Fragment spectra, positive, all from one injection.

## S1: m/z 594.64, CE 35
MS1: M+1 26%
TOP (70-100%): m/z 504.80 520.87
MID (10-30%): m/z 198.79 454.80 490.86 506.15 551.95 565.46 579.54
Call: Likely inorganic or metal-containing ion. Retention 106.5 min.

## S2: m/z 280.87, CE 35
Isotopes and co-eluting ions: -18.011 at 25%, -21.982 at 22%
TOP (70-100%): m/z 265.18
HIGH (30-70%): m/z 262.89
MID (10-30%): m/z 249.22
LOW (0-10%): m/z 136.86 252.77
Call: Likely inorganic or metal-containing ion. A better scan would help confirm this. Retention 106.2 min.

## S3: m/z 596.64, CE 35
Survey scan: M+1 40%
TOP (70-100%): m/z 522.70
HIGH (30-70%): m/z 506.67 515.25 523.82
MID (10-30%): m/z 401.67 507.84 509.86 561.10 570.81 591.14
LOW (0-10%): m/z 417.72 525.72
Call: Likely inorganic or metal-containing ion. Retention 106.3 min.

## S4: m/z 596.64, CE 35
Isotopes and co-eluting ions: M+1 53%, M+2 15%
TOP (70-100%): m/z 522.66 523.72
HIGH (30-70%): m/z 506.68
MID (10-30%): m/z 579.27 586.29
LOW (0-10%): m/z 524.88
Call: Likely inorganic or metal-containing ion. Retention 106.2 min.

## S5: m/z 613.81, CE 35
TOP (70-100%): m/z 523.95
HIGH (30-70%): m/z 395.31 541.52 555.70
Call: Likely inorganic or metal-containing ion. Retention 106.6 min.

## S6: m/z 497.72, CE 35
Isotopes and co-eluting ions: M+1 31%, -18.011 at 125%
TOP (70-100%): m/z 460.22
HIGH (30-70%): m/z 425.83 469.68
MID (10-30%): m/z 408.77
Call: Likely inorganic or metal-containing ion. Retention 106.1 min.

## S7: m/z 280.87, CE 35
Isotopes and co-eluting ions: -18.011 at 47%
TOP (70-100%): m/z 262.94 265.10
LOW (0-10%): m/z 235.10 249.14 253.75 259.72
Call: Likely inorganic or metal-containing ion. A better scan would help confirm this. Retention 106.2 min.

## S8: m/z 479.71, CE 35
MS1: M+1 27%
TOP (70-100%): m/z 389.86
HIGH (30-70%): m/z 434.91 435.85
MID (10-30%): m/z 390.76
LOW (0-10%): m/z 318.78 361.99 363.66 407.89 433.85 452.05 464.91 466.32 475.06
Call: Likely inorganic or metal-containing ion. Retention 106.5 min.

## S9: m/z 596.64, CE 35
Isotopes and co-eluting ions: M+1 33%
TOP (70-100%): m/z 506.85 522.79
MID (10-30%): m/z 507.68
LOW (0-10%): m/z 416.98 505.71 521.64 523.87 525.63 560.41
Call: Likely inorganic or metal-containing ion. Retention 106.4 min.

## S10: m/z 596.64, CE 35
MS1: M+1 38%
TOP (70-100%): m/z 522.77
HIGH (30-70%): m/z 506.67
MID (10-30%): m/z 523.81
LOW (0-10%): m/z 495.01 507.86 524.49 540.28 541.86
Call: Likely inorganic or metal-containing ion. Retention 106.4 min.

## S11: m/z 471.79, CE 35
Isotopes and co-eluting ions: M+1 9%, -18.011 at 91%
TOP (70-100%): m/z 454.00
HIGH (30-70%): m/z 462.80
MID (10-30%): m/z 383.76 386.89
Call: Likely inorganic or metal-containing ion. Retention 106.5 min.

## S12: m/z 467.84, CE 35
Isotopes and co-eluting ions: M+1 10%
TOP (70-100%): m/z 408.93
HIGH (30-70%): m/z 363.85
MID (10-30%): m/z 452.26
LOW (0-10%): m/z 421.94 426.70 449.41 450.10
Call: Likely inorganic or metal-containing ion. Retention 106.1 min.

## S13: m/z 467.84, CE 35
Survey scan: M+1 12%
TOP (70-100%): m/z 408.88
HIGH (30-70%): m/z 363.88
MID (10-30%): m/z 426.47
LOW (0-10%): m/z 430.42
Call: Likely inorganic or metal-containing ion. Retention 106.6 min.

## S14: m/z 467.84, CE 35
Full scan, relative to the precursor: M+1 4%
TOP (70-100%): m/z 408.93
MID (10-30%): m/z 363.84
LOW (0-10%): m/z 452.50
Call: Likely inorganic or metal-containing ion. Retention 106.5 min.

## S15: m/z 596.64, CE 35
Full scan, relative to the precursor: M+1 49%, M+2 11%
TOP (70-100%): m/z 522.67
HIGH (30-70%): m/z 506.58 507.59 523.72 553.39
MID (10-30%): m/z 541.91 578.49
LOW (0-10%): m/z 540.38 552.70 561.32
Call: Likely inorganic or metal-containing ion. Retention 106.2 min.

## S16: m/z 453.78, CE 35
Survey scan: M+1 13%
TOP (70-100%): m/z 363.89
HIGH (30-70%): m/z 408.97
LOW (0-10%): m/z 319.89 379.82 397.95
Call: Likely inorganic or metal-containing ion. A better scan would help confirm this. Retention 106.3 min.

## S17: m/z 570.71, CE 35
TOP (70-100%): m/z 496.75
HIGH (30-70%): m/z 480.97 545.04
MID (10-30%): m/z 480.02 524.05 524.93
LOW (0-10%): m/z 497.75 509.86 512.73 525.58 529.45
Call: Likely inorganic or metal-containing ion. Retention 106.3 min.

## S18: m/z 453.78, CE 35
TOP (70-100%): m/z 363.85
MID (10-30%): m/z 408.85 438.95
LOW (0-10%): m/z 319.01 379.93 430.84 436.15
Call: Likely inorganic or metal-containing ion. A better scan would help confirm this. Retention 106.3 min.

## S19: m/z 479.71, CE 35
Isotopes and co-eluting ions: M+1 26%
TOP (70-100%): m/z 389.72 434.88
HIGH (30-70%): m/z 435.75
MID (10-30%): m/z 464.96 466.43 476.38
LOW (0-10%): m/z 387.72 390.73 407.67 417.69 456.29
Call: Likely inorganic or metal-containing ion. Retention 106.3 min.

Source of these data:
Listed for the study as a whole: food metagenome, blank sample
Mass spectrometer: LTQ-FT (Thermo Fisher Scientific)
Run details: organism: food metagenome; food: Lactic acid bacteria beverages
Study: Untargeted metabolome analysis of foods using LC-MS (1)
